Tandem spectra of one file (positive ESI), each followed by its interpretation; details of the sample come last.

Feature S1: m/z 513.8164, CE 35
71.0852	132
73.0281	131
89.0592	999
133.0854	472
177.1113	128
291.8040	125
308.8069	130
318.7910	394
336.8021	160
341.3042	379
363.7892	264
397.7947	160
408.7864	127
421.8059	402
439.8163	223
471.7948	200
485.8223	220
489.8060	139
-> Likely inorganic or metal-containing ion. The spectrum may be mixed. RT = 3.8 min

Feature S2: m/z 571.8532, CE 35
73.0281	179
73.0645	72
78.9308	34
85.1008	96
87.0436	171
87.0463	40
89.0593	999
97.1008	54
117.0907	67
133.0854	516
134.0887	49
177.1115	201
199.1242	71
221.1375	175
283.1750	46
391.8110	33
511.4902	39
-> Unassigned. RT = 3.8 min

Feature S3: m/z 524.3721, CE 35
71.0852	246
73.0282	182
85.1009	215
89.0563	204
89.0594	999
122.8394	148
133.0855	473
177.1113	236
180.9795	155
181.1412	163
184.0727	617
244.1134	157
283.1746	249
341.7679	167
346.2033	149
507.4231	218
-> Unknown. The spectrum may be mixed. RT = 3.8 min

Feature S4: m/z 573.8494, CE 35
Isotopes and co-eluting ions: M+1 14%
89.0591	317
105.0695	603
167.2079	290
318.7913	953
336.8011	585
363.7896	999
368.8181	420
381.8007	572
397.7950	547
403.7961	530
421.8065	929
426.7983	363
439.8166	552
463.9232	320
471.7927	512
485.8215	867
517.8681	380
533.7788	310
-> Likely inorganic or metal-containing ion. RT = 3.8 min

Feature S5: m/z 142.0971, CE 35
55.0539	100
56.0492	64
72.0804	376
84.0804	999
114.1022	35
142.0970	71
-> Ion C6H12N3O+, likely [M+H]+ of C6H11N3O; structure open. The spectrum may be mixed. RT = 3.8 min.
Candidates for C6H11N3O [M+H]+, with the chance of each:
- 2-amino-4-propan-2-yl-1,4-dihydroimidazol-5-one, CC(C)C1N=C(N)NC1=O 0.04
- 2-amino-4-propyl-1,4-dihydroimidazol-5-one, CCCC1N=C(N)NC1=O 0.03
- 4-amino-5-ethyl-5-methyl-1H-imidazol-2-one, CCC1(C)NC(=O)N=C1N 0.03
- 2-amino-4-ethyl-4-methyl-1H-imidazol-5-one, CCC1(C)N=C(N)NC1=O 0.03
- other 0.87
Annotated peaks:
- m/z 55.0539 C4H7+ (loss of C2H5N3O)
- m/z 56.0492 C3H6N+ (loss of C3H6N2O)
- m/z 72.0804 C4H10N+ (loss of C2H2N2O)
- m/z 84.0804 C5H10N+ (loss of CH2N2O)
- m/z 142.0970 C6H12N3O+ (precursor)

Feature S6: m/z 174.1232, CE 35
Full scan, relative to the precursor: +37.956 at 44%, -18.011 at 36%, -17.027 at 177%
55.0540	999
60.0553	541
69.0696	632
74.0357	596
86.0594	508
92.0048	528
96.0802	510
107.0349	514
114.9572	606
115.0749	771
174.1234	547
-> Tentative composition C7H16N3O2+. RT = 3.9 min.
Annotated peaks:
- m/z 55.0540 C4H7+
- m/z 69.0696 C5H9+
- m/z 86.0594 C4H8NO+ (loss of C3H8N2O)
- m/z 96.0802 C6H10N+ (loss of CH6N2O2)
- m/z 115.0749 C6H11O2+ (loss of CH5N3)
- m/z 174.1234 C7H16N3O2+ (precursor)

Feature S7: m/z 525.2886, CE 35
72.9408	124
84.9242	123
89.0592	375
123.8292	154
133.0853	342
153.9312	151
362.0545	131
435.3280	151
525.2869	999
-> Tentative composition C24H45O12+. RT = 3.9 min

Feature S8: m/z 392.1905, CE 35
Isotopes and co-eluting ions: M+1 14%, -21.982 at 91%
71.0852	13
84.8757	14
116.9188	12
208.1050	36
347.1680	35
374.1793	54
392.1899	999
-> Neutral losses: H2O to 374.1793, CH3NO to 347.1680. RT = 3.9 min

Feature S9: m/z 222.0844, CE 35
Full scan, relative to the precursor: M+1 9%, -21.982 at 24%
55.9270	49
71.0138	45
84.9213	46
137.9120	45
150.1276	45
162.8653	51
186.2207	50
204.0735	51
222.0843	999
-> The ion is C8H13N3NaO3+. Another ion of the same compound would help confirm this. RT = 3.9 min

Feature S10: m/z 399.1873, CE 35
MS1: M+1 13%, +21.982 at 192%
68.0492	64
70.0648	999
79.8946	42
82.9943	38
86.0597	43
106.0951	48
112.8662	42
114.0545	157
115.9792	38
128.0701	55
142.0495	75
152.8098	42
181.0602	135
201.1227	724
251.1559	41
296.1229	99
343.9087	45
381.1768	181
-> Ion C17H27N4O7+, likely [M+H]+ of C17H26N4O7; structure open. Likely class: Polypeptides. A better scan would help confirm this. RT = 3.9 min.
Annotated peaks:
- m/z 68.0492 C4H6N+
- m/z 70.0648 C4H8N+
- m/z 86.0597 C4H8NO+
- m/z 114.0545 C5H8NO2+
- m/z 128.0701 C6H10NO2+
- m/z 142.0495 C6H8NO3+
- m/z 181.0602 C8H9N2O3+
- m/z 201.1227 C9H17N2O3+
- m/z 296.1229 C13H18N3O5+

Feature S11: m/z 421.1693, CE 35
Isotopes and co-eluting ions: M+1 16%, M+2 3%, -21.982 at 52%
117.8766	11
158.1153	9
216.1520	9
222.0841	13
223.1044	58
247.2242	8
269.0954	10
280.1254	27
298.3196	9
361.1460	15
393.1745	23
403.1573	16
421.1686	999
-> Neutral losses: H2O to 403.1573, CO to 393.1745. Candidate ion formulas, none certain: C18H30N4NaO2S2+ (score 0.14, explains 79%). RT = 3.9 min

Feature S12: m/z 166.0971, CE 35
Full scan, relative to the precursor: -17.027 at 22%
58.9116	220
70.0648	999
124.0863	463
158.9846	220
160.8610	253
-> Ion C8H12N3O+, likely [M+H]+ of C8H11N3O; structure open. RT = 3.9 min.
Annotated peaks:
- m/z 70.0648 C4H8N+ (loss of C4H4N2O)
- m/z 124.0863 C6H10N3+ (loss of C2H2O)

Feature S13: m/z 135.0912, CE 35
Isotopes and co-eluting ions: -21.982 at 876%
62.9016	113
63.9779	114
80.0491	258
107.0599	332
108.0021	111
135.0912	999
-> Ion C8H11N2+, likely [M+H]+ of C8H10N2; structure open. RT = 3.9 min.
Candidates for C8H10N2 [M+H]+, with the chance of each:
- 6,7-Dihydro-5-methyl-5H-cyclopenta[b]pyrazine, CC1CCc2nccnc21 0.34
- other 0.66
Annotated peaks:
- m/z 80.0491 C5H6N+ (loss of C3H5N)
- m/z 107.0599 C6H7N2+ (loss of C2H4)
- m/z 135.0912 C8H11N2+ (precursor)

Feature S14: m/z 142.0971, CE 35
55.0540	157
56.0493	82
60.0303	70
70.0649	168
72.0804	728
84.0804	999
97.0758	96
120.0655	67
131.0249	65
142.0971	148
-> Ion C6H12N3O+, likely [M+H]+ of C6H11N3O; structure open. The spectrum may be mixed. RT = 3.9 min.
Candidates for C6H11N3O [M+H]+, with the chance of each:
- 2-amino-4-propan-2-yl-1,4-dihydroimidazol-5-one, CC(C)C1N=C(N)NC1=O 0.04
- 2-amino-4-propyl-1,4-dihydroimidazol-5-one, CCCC1N=C(N)NC1=O 0.03
- 4-amino-5-ethyl-5-methyl-1H-imidazol-2-one, CCC1(C)NC(=O)N=C1N 0.03
- 2-amino-4-ethyl-4-methyl-1H-imidazol-5-one, CCC1(C)N=C(N)NC1=O 0.03
- other 0.87
Annotated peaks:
- m/z 55.0540 C4H7+ (loss of C2H5N3O)
- m/z 56.0493 C3H6N+ (loss of C3H6N2O)
- m/z 70.0649 C4H8N+ (loss of C2H4N2O)
- m/z 72.0804 C4H10N+ (loss of C2H2N2O)
- m/z 84.0804 C5H10N+ (loss of CH2N2O)
- m/z 97.0758 C5H9N2+ (loss of CH3NO)
- m/z 142.0971 C6H12N3O+ (precursor)

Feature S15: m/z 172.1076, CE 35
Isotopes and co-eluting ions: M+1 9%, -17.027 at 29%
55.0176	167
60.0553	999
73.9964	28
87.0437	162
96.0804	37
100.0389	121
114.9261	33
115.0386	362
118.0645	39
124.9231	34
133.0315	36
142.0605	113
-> Ion C7H14N3O2+, likely [M+H]+ of C7H13N3O2; structure open. RT = 3.9 min.
Annotated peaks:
- m/z 55.0176 C3H3O+
- m/z 87.0437 C4H7O2+ (loss of C3H7N3)
- m/z 100.0389 C4H6NO2+ (loss of C3H8N2)
- m/z 142.0605 C5H8N3O2+ (loss of C2H6)

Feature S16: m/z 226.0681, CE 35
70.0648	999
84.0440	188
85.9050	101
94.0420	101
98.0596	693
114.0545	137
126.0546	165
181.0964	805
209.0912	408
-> Unknown. The spectrum may be mixed. RT = 4.0 min

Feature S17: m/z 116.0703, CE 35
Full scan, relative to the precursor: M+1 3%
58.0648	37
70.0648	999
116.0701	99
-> Ion C5H10NO2+, likely [M+H]+ of C5H9NO2; structure open. RT = 4.0 min.
Candidates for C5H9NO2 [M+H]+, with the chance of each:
- Proline, O=C(O)C1CCCN1 0.36
- Allylglycine, C=CCC(N)C(=O)O 0.04
- 3-amino-4,4-dimethyloxetan-2-one, CC1(C)OC(=O)C1N 0.03
- other 0.57
Annotated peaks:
- m/z 70.0648 C4H8N+ (loss of CH2O2)
- m/z 116.0701 C5H10NO2+ (precursor)

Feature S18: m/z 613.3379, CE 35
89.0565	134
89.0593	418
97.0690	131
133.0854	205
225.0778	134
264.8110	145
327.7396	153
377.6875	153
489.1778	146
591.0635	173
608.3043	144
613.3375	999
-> Tentative composition C26H54NaO14+. A better scan would help confirm this. RT = 4.0 min

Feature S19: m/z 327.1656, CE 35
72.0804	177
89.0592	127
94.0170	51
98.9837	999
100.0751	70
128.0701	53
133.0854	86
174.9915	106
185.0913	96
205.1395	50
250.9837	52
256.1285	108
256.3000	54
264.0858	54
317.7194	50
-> No confident match or formula. The spectrum may be mixed. RT = 4.0 min

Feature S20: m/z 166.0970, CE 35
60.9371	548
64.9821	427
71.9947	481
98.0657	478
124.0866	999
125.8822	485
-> Tentative composition C8H12N3O+. Much of the strong signal is not assigned to this ion. RT = 4.0 min

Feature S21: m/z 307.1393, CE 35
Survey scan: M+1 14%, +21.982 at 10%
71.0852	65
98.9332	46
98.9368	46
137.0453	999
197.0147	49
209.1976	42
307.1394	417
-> Tentative composition C14H19N4O4+. A better scan would help confirm this. RT = 4.0 min.
Annotated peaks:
- m/z 71.0852 C5H11+
- m/z 137.0453 C5H5N4O+
- m/z 307.1394 C14H19N4O4+ (precursor)

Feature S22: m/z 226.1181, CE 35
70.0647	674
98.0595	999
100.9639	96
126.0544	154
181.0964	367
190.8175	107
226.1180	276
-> Ion C10H16N3O3+, likely [M+H]+ of C10H15N3O3; structure open. Likely class: Carboxylic acids and derivatives. RT = 4.0 min.
Annotated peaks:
- m/z 70.0647 C4H8N+
- m/z 98.0595 C5H8NO+
- m/z 126.0544 C6H8NO2+
- m/z 181.0964 C9H13N2O2+ (loss of CH3NO)
- m/z 226.1180 C10H16N3O3+ (precursor)

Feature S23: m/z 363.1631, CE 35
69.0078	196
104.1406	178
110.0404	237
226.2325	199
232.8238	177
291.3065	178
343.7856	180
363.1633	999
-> Tentative composition C15H24N4NaO5+. Another ion of the same compound would help confirm this. The spectrum may be mixed. RT = 4.0 min

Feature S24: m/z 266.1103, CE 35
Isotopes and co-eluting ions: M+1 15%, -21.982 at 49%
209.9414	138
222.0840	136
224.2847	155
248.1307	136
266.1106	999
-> The ion is C10H17N3NaO4+. Another ion of the same compound would help confirm this. RT = 4.1 min

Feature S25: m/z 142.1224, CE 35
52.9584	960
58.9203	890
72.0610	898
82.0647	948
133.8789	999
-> Tentative composition C8H16NO+. Much of the strong signal is not assigned to this ion. RT = 4.1 min

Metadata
Source: Homo sapiens
Instrument: Obitrap ID-X Tribrid
Clinical group: deceased body donor
Time: 2-10 days (fresh, pre-placement)
Method: HILIC, positive ESI, metabolomics
Material: tibial bone
Decomposition stage: Fresh
Title: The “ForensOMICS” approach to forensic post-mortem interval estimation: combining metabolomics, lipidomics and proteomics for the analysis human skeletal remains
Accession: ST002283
